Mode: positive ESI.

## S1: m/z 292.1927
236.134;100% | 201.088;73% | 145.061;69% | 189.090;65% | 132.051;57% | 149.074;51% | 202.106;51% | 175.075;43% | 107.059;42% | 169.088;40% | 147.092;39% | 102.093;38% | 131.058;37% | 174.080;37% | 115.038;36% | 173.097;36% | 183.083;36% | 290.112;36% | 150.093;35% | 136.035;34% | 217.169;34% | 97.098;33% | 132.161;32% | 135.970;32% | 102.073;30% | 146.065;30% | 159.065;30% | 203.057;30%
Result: Tentative composition C17H26NO3+. A better scan would help confirm this. Some main peaks are unassigned, so the spectrum may be mixed. It comes off at 3.2 min.

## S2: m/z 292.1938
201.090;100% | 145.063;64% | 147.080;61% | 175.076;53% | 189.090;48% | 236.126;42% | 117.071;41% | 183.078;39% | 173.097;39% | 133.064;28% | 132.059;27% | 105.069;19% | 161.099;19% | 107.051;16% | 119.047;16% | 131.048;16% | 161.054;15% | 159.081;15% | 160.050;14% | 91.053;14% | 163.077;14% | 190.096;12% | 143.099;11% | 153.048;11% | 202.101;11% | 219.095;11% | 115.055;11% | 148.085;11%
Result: Tentative composition C17H26NO3+. A better scan would help confirm this. It comes off at 3.3 min.
Fragment ions: 91.053 C7H7+; 105.069 C8H9+; 107.051 C7H7O+; 115.055 C9H7+; 117.071 C9H9+; 119.047 C8H7O+; 131.048 C9H7O+; 133.064 C9H9O+; 145.063 C10H9O+; 147.080 C10H11O+; 159.081 C11H11O+; 163.077 C10H11O2+; 173.097 C12H13O+; 175.076 C11H11O2+; 189.090 C12H13O2+; 236.126 C13H18NO3+ loss of C4H8

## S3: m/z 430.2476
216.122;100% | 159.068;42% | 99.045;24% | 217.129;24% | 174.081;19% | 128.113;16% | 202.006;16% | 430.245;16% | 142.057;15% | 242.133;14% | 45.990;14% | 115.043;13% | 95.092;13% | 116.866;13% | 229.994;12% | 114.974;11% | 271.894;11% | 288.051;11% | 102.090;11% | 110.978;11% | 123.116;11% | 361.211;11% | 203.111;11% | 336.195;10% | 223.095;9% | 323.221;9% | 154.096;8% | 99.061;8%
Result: Likely COC(=O)CCC(=O)OCCN1C(C)(C)CC(OC(=O)CCC(=O)OC)CC1(C)C (C21H35NO8, [M+H]+). A better scan would help confirm this. It comes off at 3.4 min.
Structure candidates for C21H35NO8 [M+H]+, most likely first: COC(=O)CCC(=O)OCCN1C(C)(C)CC(OC(=O)CCC(=O)OC)CC1(C)C 70%; none of these 30%
Fragment ions: 99.045 C5H7O2+; 102.090 C5H12NO+; 123.116 C9H15+; 216.122 C10H18NO4+; 223.095 C12H15O4+; 323.221 C19H31O4+; 430.245 C21H36NO8+ precursor

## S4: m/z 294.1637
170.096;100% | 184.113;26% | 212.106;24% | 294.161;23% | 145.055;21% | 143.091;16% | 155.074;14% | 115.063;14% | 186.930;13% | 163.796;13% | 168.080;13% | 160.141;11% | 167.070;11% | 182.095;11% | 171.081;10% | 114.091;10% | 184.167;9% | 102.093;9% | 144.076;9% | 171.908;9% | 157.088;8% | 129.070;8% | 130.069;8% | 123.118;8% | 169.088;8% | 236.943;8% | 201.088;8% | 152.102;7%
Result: [M+H]+ of C18H19N3O; best candidate, uncertain: ondansetron, Cc1nccn1CC1CCc2c(c3ccccc3n2C)C1=O. It comes off at 3.5 min.
Structure candidates, most likely first: ondansetron, Cc1nccn1CC1CCc2c(c3ccccc3n2C)C1=O as [M+H]+ 61%; Cn1c2c(c3ccccc31)C(=O)C(C[N+]1(C)C=CN=C1)CC2 as [M]+ 4%; Cc1cn(CC2CCc3c(c4ccccc4n3C)C2=O)cn1 as [M+H]+ 4%; Cc1nccn1CC1CCCc2[nH]c3ccccc3c2C1=O as [M+H]+ 3%; none of these 28%
Fragment ions: 102.093 C5H12NO+; 114.091 C6H12NO+; 123.118 C9H15+; 129.070 C10H9+; 168.080 C12H10N+; 170.096 C12H12N+; 171.081 C12H11O+; 182.095 C13H12N+; 184.113 C13H14N+; 212.106 C14H14NO+ loss of C4H6N2; 294.161 C18H20N3O+ precursor

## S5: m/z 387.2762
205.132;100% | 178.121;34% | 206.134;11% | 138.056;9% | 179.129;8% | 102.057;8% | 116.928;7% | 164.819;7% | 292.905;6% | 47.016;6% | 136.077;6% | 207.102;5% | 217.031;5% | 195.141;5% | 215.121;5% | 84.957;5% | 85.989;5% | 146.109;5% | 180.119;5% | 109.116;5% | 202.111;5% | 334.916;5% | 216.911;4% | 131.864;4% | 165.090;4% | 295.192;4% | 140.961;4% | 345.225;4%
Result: Tentative composition C20H36N4NaO2+. A better scan would help confirm this. It comes off at 3.5 min.
Fragment ions: 136.077 C8H10NO+; 138.056 C7H8NO2+; 179.129 C9H15N4+

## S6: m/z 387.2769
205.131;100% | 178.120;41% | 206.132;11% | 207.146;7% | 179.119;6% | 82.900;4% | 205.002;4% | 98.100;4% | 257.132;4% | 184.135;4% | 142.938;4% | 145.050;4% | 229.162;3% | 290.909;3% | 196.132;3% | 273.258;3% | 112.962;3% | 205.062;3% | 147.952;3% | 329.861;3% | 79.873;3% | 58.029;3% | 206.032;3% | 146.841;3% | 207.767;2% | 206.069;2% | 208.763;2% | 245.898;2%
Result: Tentative composition C20H36N4NaO2+. A better scan would help confirm this. It comes off at 3.6 min.
Fragment ions: 179.119 C10H15N2O+; 207.146 C10H20N2NaO+

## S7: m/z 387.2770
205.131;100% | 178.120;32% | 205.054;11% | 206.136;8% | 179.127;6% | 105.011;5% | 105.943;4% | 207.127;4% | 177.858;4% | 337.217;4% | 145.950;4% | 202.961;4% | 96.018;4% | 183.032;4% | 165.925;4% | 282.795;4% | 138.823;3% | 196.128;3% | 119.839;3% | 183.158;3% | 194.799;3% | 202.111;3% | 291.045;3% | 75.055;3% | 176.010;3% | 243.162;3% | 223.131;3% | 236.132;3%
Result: Tentative composition C20H36N4NaO2+. A better scan would help confirm this. It comes off at 3.6 min.
Fragment ions: 178.120 C9H17NNaO+

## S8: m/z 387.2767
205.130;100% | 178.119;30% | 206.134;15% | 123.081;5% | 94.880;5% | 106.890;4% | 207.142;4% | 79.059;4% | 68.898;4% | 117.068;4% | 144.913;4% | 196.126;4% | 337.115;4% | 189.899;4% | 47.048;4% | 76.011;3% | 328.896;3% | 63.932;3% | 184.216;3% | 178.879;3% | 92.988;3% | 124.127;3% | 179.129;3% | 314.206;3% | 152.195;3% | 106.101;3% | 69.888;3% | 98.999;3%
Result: Tentative composition C20H36N4NaO2+. A better scan would help confirm this. It comes off at 3.6 min.
Fragment ions: 123.081 C8H11O+; 178.119 C9H17NNaO+; 205.130 C10H18N2NaO+

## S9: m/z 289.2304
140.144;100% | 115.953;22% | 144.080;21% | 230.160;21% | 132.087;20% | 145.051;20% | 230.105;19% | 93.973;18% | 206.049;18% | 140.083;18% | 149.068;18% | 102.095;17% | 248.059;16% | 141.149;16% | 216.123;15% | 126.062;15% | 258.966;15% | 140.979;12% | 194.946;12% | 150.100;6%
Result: Tentative composition C18H29N2O+. A better scan would help confirm this. Some main peaks are unassigned, so the spectrum may be mixed. It comes off at 3.6 min.

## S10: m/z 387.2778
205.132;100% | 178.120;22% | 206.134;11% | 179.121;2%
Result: Composition C20H36N4NaO2+; not identified further. A better scan would help confirm this. It comes off at 3.7 min.
Fragment ions: 178.120 C9H17NNaO+

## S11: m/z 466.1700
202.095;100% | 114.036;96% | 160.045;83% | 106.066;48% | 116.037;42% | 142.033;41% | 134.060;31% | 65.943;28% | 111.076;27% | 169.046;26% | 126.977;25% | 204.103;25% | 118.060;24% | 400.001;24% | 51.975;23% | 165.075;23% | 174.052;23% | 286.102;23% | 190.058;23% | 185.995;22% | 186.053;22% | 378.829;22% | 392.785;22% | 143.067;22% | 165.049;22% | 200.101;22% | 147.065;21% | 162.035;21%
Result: [M+H]+ of C21H27N3O7S; a weak lead is bacampicillin, CCOC(=O)OC(C)OC(=O)C1N2C(=O)C(NC(=O)C(N)c3ccccc3)C2SC1(C)C or something close to it. It comes off at 4.0 min.
Structure candidates for C21H27N3O7S [M+H]+, most likely first: bacampicillin, CCOC(=O)OC(C)OC(=O)C1N2C(=O)C(NC(=O)C(N)c3ccccc3)C2SC1(C)C 25%; none of these 75%
Fragment ions: 106.066 C7H8N+; 114.036 C5H8NS+; 118.060 C3H8N3O2+; 134.060 C8H8NO+; 147.065 C6H11O4+; 162.035 C9H8NS+; 169.046 C3H9N2O6+; 185.995 C5H4N3O3S+; 200.101 C8H14N3O3+

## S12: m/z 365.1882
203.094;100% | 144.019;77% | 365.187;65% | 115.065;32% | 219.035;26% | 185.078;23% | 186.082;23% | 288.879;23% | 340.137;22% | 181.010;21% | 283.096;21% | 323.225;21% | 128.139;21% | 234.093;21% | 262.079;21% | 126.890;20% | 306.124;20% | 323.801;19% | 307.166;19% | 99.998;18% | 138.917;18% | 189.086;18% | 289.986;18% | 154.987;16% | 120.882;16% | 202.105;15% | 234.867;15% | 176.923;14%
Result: Tentative composition C12H32N4NaO3P2+. This ion alone may not settle the call. It comes off at 4.1 min.

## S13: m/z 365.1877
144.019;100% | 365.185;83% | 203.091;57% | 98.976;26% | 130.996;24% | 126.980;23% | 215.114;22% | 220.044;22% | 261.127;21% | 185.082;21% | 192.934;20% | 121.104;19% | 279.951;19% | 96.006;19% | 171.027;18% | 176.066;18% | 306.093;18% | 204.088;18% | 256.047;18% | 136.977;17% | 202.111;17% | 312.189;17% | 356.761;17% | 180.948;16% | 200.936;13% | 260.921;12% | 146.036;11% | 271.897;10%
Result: Tentative composition C12H32N4NaO3P2+. This ion alone may not settle the call. It comes off at 4.1 min.

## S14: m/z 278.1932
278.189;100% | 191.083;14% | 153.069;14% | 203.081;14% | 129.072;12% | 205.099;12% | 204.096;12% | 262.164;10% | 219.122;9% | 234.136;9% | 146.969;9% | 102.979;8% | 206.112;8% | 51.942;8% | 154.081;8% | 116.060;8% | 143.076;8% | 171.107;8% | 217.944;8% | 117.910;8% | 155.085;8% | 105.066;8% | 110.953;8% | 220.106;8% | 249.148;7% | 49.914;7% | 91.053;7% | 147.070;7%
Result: Composition C20H24N+; not identified further. A better scan would help confirm this. It comes off at 4.1 min.

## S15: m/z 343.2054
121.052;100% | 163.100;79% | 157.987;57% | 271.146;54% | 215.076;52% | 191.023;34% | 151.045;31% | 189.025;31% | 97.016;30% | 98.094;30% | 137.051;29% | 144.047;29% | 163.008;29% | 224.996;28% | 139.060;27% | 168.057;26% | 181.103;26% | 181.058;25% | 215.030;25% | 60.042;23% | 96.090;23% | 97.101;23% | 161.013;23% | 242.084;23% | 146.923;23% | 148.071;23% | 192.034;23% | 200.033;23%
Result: Tentative composition C12H33N4O3P2+. It comes off at 4.1 min.

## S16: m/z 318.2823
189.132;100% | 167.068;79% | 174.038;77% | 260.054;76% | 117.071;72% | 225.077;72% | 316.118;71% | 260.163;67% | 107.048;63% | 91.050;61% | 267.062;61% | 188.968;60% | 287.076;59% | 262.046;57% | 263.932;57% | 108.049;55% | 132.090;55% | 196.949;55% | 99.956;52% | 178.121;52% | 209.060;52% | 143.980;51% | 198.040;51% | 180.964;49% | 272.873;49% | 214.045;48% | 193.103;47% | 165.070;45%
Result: Tentative composition C21H36NO+. A better scan would help confirm this. Some main peaks are unassigned, so the spectrum may be mixed. It comes off at 4.1 min.

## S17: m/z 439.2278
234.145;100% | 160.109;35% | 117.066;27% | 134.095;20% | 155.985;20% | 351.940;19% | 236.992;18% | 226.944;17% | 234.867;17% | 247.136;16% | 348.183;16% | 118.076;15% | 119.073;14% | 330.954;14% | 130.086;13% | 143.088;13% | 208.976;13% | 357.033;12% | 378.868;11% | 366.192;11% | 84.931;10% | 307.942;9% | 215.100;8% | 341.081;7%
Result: [M+H]+ of C25H30N2O5; a weak lead is quinapril, CCOC(=O)C(CCc1ccccc1)NC(C)C(=O)N1Cc2ccccc2CC1C(=O)O or something close to it. It comes off at 4.2 min.
Structure candidates for C25H30N2O5 [M+H]+, most likely first: quinapril, CCOC(=O)C(CCc1ccccc1)NC(C)C(=O)N1Cc2ccccc2CC1C(=O)O 43%; none of these 57%
Fragment ions: 117.066 C4H9N2O2+; 130.086 C6H12NO2+; 134.095 C9H12N+; 215.100 C9H15N2O4+

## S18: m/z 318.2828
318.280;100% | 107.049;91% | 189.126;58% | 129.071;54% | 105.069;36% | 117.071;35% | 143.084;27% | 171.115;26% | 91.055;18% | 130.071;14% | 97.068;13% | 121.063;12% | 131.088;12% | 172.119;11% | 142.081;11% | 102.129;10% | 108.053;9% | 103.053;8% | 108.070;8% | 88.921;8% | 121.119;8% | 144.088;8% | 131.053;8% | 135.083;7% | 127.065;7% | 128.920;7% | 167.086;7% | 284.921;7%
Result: Tentative composition C21H36NO+. It comes off at 4.2 min.
Fragment ions: 91.055 C7H7+; 103.053 C8H7+; 105.069 C8H9+; 107.049 C7H7O+; 117.071 C9H9+; 121.063 C8H9O+; 129.071 C10H9+; 143.084 C11H11+; 171.115 C13H15+; 189.126 C13H17O+; 318.280 C21H36NO+ precursor

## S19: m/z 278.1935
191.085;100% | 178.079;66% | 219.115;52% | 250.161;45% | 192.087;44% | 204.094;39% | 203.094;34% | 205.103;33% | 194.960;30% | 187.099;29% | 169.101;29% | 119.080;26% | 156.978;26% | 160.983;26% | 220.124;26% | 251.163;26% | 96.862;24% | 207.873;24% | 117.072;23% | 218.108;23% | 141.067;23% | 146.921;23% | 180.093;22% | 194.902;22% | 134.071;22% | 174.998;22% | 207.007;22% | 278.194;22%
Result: Tentative composition C20H24N+. Some main peaks are unassigned, so the spectrum may be mixed. It comes off at 4.2 min.

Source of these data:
Mass spectrometer: maXis
Preparation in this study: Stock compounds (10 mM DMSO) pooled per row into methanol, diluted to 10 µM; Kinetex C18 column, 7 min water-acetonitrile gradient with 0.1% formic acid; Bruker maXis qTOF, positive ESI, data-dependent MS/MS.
Dose: 10 µM
Extract: methanol
Run type: standard
Dataset: NIH Pharmacologically Active Library
MassIVE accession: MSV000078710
